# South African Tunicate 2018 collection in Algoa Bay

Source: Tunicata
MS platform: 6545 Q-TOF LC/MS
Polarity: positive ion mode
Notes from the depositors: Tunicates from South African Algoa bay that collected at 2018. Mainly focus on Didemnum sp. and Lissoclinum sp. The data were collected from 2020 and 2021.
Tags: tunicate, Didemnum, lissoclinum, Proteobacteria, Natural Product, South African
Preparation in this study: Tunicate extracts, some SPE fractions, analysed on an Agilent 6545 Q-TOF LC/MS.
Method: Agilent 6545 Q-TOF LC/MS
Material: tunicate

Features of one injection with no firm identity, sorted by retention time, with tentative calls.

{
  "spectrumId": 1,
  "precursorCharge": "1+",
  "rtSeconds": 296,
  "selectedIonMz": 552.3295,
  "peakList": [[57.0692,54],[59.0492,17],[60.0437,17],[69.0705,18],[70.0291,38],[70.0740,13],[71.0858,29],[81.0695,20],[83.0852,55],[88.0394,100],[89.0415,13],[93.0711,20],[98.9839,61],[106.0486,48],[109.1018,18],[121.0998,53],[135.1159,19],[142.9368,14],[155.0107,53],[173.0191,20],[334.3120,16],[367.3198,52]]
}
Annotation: A weak lead: LPS 20:1, C26H50NO9P, [M+H]+. A better scan would help confirm this. Estimated probability 0.69.
Peaks:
- 367.3198: C23H43O3+
- 334.3120: C22H40NO+
- 155.0107: C3H8O5P+
- 135.1159: C10H15+
- 109.1018: C8H13+
- 98.9839: H4O4P+
- 88.0394: C3H6NO2+
- 83.0852: C6H11+
- 81.0695: C6H9+
- 71.0858: C5H11+
- 70.0291: C3H4NO+
- 69.0705: C5H9+
- 60.0437: C2H6NO+
- 59.0492: C3H7O+
- 57.0692: C4H9+

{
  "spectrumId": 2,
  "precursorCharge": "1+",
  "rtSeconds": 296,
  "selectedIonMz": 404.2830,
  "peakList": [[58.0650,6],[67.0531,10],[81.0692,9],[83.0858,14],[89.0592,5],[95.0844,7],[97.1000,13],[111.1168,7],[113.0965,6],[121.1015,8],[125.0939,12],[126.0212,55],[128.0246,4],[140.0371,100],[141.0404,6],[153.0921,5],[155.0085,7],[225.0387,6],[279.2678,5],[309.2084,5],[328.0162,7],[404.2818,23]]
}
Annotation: Likely formula C21H41NO4S ([M+H]+, ion C21H42NO4S+). Estimated probability 0.85.
Ranked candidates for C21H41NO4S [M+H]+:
- 2-[methyl-[(Z)-octadec-9-enoyl]amino]ethanesulfonic acid, CCCCCCCCC=CCCCCCCCC(=O)N(C)CCS(=O)(=O)O, p=0.30
- none of these, p=0.70
Peaks:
- 404.2818: precursor
- 309.2084: C15H33O4S+
- 279.2678: C19H35O+
- 140.0371: C3H10NO3S+
- 126.0212: C2H8NO3S+
- 121.1015: C9H13+
- 113.0965: C7H13O+
- 111.1168: C8H15+
- 83.0858: C6H11+
- 81.0692: C6H9+
- 58.0650: C3H8N+

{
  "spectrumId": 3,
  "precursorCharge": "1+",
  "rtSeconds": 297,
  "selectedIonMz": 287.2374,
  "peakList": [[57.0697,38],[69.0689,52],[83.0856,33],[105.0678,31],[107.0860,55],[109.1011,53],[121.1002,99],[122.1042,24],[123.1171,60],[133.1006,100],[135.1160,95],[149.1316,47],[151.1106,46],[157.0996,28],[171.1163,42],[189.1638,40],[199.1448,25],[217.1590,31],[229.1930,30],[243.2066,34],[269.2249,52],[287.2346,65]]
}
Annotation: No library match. No confident formula. Small ions: 171.1163 C13H15+, 149.1316 C11H17+, 135.1160 C10H15+, 133.1006 C10H13+, 123.1171 C9H15+, 109.1011 C8H13+, 107.0860 C8H11+, 83.0856 C6H11+, 57.0697 C4H9+.

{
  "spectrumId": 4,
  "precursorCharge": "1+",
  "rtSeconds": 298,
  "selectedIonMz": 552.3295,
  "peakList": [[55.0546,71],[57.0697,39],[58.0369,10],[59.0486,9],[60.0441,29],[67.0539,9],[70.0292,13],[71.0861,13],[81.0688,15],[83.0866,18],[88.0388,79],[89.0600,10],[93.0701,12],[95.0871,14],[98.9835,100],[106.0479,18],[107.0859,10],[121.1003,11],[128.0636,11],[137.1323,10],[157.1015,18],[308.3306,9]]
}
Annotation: A weak lead: LPS 20:1, C26H50NO9P, [M+H]+. A better scan would help confirm this. Estimated probability 0.69.
Peaks:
- 308.3306: C21H42N+
- 157.1015: C12H13+
- 137.1323: C10H17+
- 121.1003: C9H13+
- 107.0859: C8H11+
- 98.9835: H4O4P+
- 93.0701: C7H9+
- 89.0600: C4H9O2+
- 88.0388: C3H6NO2+
- 71.0861: C5H11+
- 70.0292: C3H4NO+
- 67.0539: C5H7+
- 60.0441: C2H6NO+
- 59.0486: C3H7O+
- 57.0697: C4H9+
- 55.0546: C4H7+

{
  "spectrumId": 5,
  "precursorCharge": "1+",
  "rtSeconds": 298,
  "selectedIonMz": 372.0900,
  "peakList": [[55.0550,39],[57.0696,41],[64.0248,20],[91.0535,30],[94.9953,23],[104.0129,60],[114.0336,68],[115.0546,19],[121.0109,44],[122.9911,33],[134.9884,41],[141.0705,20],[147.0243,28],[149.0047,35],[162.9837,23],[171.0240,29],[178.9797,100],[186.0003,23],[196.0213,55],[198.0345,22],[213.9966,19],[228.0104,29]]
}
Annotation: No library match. No confident formula. Small ions: 141.0705 C11H9+, 115.0546 C9H7+, 91.0535 C7H7+, 57.0696 C4H9+, 55.0550 C4H7+. Often a marker: 91.0535 (benzyl or tropylium); isomers are possible.

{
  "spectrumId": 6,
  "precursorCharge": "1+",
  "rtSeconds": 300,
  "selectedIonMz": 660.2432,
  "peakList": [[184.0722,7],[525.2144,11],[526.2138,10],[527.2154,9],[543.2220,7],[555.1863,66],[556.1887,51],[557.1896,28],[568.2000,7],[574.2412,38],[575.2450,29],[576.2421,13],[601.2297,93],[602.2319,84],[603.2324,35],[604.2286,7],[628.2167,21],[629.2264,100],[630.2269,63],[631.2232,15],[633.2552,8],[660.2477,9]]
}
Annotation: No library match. No confident formula. Losses from the precursor: CH4O to 628.2167, C3H2O3 to 574.2412.

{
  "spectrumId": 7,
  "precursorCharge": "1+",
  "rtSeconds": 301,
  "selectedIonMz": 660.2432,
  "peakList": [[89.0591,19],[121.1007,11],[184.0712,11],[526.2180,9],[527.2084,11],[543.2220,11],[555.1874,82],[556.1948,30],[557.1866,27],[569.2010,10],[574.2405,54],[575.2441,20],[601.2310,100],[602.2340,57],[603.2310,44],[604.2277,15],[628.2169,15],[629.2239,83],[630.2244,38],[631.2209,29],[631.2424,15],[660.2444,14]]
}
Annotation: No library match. No confident formula. Losses from the precursor: CH4O to 628.2169, C3H2O3 to 574.2405. Small ions: 121.1007 C9H13+, 89.0591 C4H9O2+. Often a marker: 89.0591 (polyethylene glycol unit); isomers are possible.

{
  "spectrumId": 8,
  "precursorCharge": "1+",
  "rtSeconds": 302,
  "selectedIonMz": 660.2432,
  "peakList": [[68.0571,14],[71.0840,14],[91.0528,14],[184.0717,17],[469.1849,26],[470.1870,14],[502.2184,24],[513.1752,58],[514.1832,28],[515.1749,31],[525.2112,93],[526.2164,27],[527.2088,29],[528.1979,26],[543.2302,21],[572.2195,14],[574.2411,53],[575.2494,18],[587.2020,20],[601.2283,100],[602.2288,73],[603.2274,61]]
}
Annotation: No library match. No confident formula. Losses from the precursor: C3H2O3 to 574.2411, C6H10O4 to 514.1832.

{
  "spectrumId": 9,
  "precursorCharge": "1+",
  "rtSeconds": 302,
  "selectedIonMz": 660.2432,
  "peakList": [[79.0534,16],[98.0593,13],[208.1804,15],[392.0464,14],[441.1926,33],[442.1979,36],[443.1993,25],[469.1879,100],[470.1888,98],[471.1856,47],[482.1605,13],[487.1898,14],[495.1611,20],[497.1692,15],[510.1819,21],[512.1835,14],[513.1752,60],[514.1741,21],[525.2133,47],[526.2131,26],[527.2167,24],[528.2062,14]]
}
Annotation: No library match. No confident formula. Small ions: 79.0534 C6H7+.

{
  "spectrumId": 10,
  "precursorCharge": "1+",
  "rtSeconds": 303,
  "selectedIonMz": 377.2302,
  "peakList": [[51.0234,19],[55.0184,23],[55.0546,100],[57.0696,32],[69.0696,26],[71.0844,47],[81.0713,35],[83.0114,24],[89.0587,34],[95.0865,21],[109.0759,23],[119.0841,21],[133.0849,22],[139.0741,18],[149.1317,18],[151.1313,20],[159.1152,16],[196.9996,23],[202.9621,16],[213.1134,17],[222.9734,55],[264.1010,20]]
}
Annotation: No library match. No confident formula. Small ions: 149.1317 C11H17+, 109.0759 C6H9N2+, 69.0696 C5H9+, 57.0696 C4H9+, 55.0546 C4H7+, 55.0184 C3H3O+, 51.0234 C4H3+.

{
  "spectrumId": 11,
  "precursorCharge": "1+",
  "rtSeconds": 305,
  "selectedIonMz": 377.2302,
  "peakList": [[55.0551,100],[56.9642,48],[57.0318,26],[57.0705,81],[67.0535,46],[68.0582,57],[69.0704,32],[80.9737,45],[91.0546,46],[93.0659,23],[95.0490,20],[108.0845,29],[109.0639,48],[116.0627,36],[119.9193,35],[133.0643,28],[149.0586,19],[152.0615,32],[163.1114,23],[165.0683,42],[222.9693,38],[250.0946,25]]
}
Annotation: Best ion formula, uncertain: C20H34NaO5+. Estimated probability 0.85.
Peaks:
- 163.1114: C11H15O+
- 152.0615: C12H8+•
- 133.0643: C9H9O+
- 116.0627: C9H8+•
- 109.0639: C7H9O+
- 95.0490: C6H7O+
- 91.0546: C7H7+
- 69.0704: C5H9+
- 67.0535: C5H7+
- 57.0705: C4H9+
- 55.0551: C4H7+

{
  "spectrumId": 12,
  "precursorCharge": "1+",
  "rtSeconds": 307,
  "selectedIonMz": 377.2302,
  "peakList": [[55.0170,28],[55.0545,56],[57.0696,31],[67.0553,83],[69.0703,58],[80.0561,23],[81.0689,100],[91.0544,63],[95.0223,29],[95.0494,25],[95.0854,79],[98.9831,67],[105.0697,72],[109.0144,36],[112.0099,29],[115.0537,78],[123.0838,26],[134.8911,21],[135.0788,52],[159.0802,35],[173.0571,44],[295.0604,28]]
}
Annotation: Best ion formula, uncertain: C20H34NaO5+. Estimated probability 0.59.
Peaks:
- 173.0571: C9H10NaO2+
- 159.0802: C11H11O+
- 135.0788: C7H12NaO+
- 115.0537: C9H7+
- 105.0697: C8H9+
- 95.0854: C7H11+
- 95.0494: C6H7O+
- 91.0544: C7H7+
- 81.0689: C6H9+
- 69.0703: C5H9+
- 57.0696: C4H9+
- 55.0545: C4H7+
- 55.0170: C3H3O+

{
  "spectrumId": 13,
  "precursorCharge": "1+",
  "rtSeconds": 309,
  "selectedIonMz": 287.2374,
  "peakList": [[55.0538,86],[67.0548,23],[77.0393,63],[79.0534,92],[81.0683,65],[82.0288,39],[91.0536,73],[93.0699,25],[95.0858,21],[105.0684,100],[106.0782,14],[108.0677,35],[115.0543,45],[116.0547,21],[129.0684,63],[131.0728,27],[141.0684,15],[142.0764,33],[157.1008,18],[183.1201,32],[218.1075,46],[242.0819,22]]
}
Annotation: The ion is C20H31O+.

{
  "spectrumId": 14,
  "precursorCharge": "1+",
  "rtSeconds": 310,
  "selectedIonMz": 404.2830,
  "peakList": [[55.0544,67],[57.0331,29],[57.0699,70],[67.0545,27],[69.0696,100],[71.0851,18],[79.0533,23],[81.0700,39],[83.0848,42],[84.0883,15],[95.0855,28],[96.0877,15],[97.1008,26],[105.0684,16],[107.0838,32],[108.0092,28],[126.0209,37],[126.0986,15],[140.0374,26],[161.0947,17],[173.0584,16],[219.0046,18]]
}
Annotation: A weak lead: FA 19:1 amide of taurine, C21H41NO4S, [M+H]+. Estimated probability 0.57.
Peaks:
- 140.0374: C3H10NO3S+
- 126.0209: C2H8NO3S+
- 97.1008: C7H13+
- 95.0855: C7H11+
- 83.0848: C6H11+
- 81.0700: C6H9+
- 79.0533: C6H7+
- 71.0851: C5H11+
- 69.0696: C5H9+
- 67.0545: C5H7+
- 57.0699: C4H9+
- 57.0331: C3H5O+
- 55.0544: C4H7+

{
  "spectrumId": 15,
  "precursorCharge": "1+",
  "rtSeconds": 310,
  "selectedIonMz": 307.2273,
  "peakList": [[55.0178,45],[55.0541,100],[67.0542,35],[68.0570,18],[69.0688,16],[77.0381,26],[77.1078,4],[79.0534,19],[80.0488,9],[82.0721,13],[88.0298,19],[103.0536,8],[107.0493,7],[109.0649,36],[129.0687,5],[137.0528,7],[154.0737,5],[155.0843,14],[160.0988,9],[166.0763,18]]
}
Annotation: Best ion formula, uncertain: C19H31O3+. Estimated probability 0.79.
Peaks:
- 109.0649: C7H9O+
- 107.0493: C7H7O+
- 103.0536: C8H7+
- 88.0298: C7H4+•
- 79.0534: C6H7+
- 77.0381: C6H5+
- 67.0542: C5H7+
- 55.0541: C4H7+
- 55.0178: C3H3O+

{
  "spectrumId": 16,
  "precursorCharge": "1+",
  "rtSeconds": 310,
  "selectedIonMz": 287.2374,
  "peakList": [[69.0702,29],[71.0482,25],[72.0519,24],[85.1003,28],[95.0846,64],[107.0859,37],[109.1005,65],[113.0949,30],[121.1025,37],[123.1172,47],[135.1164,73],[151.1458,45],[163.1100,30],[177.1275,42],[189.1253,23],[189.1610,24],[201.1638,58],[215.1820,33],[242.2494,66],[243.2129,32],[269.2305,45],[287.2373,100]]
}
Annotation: The ion is C20H31O+.

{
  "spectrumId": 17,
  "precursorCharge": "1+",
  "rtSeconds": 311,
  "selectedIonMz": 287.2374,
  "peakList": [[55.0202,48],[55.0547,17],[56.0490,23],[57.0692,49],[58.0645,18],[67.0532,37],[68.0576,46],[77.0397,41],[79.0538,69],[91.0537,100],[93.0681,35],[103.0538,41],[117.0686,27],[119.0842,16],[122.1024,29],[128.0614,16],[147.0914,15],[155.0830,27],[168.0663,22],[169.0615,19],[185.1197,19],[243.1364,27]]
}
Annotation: The ion is C20H31O+.

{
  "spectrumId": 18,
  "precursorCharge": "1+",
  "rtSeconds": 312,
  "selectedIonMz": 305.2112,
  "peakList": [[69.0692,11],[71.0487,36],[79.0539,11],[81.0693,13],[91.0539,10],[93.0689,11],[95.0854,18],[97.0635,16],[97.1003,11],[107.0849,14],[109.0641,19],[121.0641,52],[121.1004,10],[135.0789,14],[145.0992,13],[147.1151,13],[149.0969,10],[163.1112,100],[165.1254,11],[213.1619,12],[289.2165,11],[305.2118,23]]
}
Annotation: Best ion formula, uncertain: C19H29O3+. Estimated probability 0.89.
Peaks:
- 305.2118: precursor
- 163.1112: C11H15O+
- 149.0969: C10H13O+
- 121.1004: C9H13+
- 121.0641: C8H9O+
- 109.0641: C7H9O+
- 107.0849: C8H11+
- 97.1003: C7H13+
- 95.0854: C7H11+
- 93.0689: C7H9+
- 91.0539: C7H7+
- 81.0693: C6H9+
- 79.0539: C6H7+
- 71.0487: C4H7O+
- 69.0692: C5H9+

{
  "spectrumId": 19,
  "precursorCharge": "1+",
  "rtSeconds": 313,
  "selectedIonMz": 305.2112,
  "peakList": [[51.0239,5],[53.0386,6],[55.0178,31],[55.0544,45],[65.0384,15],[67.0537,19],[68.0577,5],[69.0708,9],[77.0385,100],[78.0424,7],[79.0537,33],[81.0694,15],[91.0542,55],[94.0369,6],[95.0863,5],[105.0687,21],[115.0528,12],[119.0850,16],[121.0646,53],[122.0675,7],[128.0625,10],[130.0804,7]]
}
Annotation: Likely formula C19H28O3 ([M+H]+, ion C19H29O3+). Estimated probability 0.85.
Peaks:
- 128.0625: C10H8+•
- 121.0646: C8H9O+
- 119.0850: C9H11+
- 95.0863: C7H11+
- 91.0542: C7H7+
- 81.0694: C6H9+
- 79.0537: C6H7+
- 77.0385: C6H5+
- 69.0708: C5H9+
- 67.0537: C5H7+
- 65.0384: C5H5+
- 55.0544: C4H7+
- 55.0178: C3H3O+
- 53.0386: C4H5+
- 51.0239: C4H3+

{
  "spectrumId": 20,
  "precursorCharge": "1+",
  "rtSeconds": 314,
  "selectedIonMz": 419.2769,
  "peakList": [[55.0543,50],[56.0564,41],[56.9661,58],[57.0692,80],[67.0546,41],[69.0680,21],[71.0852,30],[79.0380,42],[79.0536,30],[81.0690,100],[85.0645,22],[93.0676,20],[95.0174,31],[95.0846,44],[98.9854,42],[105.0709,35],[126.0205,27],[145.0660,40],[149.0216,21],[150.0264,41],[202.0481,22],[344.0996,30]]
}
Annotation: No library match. No confident formula. Small ions: 95.0846 C7H11+, 81.0690 C6H9+, 79.0536 C6H7+, 79.0380 C2H7O3+, 71.0852 C5H11+, 67.0546 C5H7+, 57.0692 C4H9+, 55.0543 C4H7+.

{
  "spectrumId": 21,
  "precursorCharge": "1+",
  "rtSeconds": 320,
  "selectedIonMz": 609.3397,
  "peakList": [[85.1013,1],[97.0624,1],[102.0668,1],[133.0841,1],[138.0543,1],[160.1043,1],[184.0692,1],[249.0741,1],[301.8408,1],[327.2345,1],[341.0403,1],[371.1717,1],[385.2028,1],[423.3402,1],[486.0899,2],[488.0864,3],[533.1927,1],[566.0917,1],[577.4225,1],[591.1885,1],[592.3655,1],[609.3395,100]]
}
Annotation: Best ion formula, uncertain: C34H50NaO8+. A better scan would help confirm this.

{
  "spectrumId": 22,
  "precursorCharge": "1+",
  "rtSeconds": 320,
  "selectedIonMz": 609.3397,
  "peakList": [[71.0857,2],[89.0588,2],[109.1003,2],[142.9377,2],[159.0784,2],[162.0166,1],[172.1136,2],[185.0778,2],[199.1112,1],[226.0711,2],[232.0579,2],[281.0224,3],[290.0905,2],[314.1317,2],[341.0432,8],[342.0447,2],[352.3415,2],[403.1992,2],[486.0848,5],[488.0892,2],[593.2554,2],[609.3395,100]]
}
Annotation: Best ion formula, uncertain: C34H50NaO8+.
